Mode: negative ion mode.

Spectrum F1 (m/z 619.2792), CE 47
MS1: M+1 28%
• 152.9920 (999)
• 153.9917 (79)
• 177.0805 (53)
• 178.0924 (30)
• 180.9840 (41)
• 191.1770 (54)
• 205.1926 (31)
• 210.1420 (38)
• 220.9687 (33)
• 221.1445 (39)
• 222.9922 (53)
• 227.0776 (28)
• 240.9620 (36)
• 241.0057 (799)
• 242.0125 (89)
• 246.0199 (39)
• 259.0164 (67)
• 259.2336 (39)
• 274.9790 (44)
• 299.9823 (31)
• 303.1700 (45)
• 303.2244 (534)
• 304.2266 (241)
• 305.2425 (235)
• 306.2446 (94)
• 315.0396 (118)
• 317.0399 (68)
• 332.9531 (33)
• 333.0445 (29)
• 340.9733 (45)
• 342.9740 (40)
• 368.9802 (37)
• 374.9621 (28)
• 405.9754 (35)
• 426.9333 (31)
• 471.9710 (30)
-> Tentatively the lipid LPI 18:1 (C27H51O12P, [M+Na-2H]-). Another ion of the same compound would help confirm this. Elutes at 9.2 min.
Fragment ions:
  152.9920: CH7NaO5P-
  305.2425: C18H34NaO2-

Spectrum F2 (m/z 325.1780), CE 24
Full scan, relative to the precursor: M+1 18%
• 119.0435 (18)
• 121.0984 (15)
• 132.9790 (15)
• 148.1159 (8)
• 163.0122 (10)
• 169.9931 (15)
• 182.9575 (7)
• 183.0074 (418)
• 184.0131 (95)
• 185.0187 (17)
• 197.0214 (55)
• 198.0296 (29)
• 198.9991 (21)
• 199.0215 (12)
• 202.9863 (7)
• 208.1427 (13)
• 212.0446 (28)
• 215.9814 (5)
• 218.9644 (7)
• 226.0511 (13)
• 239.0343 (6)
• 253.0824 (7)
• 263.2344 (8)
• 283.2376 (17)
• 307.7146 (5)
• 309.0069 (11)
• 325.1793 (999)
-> Reads as iron adduct ion (FeC12H33N2O4-). Elutes at 9.3 min.

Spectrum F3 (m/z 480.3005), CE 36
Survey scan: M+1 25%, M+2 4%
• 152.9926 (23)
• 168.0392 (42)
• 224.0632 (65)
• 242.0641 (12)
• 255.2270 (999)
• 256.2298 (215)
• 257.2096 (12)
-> Best ion formula, uncertain: C23H45NO7P-. What was isolated is the M+2 isotope of that ion. Elutes at 8.6 min.

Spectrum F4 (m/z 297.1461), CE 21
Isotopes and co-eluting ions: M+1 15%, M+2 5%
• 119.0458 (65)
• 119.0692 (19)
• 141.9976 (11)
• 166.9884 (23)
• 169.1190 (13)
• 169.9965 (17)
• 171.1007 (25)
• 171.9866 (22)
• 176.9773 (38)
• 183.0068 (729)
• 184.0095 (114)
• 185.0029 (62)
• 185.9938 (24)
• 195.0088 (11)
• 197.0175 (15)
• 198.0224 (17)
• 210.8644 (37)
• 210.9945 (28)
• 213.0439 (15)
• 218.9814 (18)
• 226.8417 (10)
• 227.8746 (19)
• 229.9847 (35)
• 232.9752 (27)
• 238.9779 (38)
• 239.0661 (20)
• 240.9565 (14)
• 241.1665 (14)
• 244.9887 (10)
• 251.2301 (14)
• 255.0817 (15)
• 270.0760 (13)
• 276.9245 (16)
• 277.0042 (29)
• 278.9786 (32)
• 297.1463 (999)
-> Best ion formula, uncertain: C19H21O3-. A better scan would help confirm this. Elutes at 8.5 min.

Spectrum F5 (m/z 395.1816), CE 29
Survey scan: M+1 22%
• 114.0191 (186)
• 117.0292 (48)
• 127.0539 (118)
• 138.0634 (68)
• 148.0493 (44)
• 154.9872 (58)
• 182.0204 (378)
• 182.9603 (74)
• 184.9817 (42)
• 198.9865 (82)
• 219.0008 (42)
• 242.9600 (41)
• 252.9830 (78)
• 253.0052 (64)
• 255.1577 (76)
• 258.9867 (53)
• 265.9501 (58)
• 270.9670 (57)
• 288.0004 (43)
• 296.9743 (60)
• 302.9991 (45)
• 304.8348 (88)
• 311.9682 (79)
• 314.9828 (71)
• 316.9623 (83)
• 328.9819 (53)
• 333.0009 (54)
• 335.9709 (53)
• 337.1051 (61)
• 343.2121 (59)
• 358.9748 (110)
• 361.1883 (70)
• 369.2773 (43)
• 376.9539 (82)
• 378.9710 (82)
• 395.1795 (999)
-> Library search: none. No confident formula. Elutes at 8.4 min.

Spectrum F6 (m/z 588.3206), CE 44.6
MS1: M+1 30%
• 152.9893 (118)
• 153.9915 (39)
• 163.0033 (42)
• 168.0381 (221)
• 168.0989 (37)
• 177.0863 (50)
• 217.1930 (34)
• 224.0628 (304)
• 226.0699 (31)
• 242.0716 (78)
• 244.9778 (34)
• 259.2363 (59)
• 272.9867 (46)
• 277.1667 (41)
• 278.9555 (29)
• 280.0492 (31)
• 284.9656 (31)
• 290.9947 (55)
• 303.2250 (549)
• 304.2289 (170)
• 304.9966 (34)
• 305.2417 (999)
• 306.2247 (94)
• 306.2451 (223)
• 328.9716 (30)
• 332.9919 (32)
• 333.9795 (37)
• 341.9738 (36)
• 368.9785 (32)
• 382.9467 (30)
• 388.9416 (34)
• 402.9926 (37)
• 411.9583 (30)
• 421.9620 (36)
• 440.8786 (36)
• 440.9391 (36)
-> Best ion formula, uncertain: C27H52NNaO9P-. Another ion of the same compound would help confirm this. Elutes at 9.0 min.

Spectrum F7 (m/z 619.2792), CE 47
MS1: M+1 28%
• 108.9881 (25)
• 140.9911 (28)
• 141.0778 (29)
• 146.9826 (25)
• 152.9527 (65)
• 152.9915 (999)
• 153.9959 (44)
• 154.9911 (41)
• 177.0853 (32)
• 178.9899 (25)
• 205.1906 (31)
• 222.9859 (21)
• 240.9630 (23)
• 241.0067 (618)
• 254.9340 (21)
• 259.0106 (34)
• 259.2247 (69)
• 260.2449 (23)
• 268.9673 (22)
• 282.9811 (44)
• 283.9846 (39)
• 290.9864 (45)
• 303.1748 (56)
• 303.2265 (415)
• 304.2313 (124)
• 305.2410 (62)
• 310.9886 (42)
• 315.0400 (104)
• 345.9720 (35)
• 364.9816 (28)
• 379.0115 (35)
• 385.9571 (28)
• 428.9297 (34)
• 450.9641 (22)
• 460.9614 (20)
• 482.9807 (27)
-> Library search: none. Formula candidates: C33H42F3N2O4S- (score 0.31, explains 94%). Elutes at 9.0 min.

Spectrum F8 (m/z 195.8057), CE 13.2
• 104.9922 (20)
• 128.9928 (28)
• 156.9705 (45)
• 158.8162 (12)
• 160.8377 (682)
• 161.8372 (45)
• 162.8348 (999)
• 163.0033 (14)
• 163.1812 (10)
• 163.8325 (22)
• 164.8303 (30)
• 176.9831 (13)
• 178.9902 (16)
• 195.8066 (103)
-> Likely inorganic or metal-containing ion. Elutes at 9.2 min.

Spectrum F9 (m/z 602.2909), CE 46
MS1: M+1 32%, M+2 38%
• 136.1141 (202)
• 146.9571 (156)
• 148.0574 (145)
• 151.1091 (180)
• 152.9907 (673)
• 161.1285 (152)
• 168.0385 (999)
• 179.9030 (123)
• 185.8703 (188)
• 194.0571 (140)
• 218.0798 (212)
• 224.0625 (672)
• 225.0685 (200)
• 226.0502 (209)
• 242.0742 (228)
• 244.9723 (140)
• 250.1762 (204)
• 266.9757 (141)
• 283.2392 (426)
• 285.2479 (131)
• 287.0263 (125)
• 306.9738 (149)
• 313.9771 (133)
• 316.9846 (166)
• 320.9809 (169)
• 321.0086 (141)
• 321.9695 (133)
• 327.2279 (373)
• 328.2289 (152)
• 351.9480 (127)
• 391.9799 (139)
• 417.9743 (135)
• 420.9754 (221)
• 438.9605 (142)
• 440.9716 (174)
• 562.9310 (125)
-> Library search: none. No confident formula. Elutes at 8.7 min.

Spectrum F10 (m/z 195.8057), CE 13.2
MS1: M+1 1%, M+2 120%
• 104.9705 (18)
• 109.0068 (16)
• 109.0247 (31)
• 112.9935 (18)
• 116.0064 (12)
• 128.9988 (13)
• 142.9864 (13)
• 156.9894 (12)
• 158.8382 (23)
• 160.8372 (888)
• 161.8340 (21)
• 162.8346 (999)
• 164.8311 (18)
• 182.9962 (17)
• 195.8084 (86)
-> Likely inorganic or metal-containing ion. Elutes at 8.8 min.

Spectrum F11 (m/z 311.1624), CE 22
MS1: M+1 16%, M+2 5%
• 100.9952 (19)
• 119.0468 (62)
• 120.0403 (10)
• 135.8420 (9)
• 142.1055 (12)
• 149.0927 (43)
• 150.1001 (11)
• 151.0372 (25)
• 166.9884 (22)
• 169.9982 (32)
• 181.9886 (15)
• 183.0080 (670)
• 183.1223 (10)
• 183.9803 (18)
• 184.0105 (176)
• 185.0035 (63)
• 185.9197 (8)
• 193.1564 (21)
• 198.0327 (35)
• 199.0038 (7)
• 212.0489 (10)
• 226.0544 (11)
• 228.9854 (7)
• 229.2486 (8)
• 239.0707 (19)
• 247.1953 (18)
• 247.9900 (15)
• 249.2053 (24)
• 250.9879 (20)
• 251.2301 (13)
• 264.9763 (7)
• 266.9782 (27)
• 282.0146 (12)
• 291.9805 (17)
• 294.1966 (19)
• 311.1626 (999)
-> Best ion formula, uncertain: C20H23O3-. A better scan would help confirm this. Elutes at 8.8 min.

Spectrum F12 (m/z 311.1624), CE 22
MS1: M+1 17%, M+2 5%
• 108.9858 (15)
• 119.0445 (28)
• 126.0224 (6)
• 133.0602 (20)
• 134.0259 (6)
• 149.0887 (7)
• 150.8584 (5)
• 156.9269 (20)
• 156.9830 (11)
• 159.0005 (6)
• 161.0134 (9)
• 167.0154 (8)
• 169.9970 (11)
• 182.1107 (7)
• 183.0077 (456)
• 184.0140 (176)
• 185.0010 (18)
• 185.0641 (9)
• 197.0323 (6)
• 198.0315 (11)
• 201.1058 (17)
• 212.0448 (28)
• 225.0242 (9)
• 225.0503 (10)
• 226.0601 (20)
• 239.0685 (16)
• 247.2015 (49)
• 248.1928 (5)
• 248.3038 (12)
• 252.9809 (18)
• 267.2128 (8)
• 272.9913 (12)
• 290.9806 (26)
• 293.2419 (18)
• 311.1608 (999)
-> Best ion formula, uncertain: C20H23O3-. Elutes at 9.2 min.

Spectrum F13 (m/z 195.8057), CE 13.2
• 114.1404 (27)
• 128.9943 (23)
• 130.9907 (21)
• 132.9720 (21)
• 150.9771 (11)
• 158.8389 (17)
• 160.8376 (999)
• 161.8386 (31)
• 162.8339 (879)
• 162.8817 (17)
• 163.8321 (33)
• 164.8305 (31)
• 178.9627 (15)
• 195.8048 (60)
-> Likely inorganic or metal-containing ion. Elutes at 8.6 min.

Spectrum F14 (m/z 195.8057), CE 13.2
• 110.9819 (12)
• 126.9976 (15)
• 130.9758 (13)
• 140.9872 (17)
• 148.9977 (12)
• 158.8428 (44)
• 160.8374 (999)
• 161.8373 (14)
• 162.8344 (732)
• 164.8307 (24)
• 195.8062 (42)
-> Likely inorganic or metal-containing ion. Elutes at 9.0 min.

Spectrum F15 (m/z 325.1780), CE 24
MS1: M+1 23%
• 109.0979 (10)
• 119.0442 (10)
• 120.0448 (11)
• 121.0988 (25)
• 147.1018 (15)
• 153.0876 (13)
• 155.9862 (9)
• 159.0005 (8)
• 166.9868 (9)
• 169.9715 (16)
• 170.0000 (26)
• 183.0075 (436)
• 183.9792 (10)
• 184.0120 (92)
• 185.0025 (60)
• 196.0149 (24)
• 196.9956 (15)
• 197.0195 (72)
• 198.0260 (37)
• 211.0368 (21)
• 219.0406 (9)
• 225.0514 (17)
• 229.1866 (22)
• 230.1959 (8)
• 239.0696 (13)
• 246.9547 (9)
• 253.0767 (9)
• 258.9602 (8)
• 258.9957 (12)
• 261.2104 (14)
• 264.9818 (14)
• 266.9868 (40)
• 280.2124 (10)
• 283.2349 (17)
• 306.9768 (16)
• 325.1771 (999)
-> Reads as iron adduct ion (FeC12H33N2O4-). Elutes at 9.1 min.

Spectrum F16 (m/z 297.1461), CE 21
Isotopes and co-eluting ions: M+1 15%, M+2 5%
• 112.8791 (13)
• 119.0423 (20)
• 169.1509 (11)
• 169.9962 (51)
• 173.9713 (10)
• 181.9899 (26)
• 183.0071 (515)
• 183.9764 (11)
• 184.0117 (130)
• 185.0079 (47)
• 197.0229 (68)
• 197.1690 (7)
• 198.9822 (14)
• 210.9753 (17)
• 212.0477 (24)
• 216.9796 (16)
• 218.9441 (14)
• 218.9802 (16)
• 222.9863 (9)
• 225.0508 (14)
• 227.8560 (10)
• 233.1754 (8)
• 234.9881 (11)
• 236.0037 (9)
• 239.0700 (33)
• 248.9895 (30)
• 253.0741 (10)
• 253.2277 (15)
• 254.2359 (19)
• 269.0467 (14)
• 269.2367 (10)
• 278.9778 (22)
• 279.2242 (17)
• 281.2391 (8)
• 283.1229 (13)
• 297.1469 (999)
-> Best ion formula, uncertain: C19H21O3-. A better scan would help confirm this. Elutes at 8.7 min.
Fragment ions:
  239.0700: C15H11O3- (C4H10 lost)
  297.1469: precursor

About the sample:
Species: Homo sapiens
Instrument: Agilent 6550 QTOF
Preparation in this study: Chloroform-methanol (2:1) extraction split into aqueous and organic fractions, reconstituted in methanol-water with reserpine internal standard; HILIC and RPLC on Agilent 6550 Q-TOF, positive and negative ionization.
Material: follicular fluid
Method: RPLC negative mode
Sample: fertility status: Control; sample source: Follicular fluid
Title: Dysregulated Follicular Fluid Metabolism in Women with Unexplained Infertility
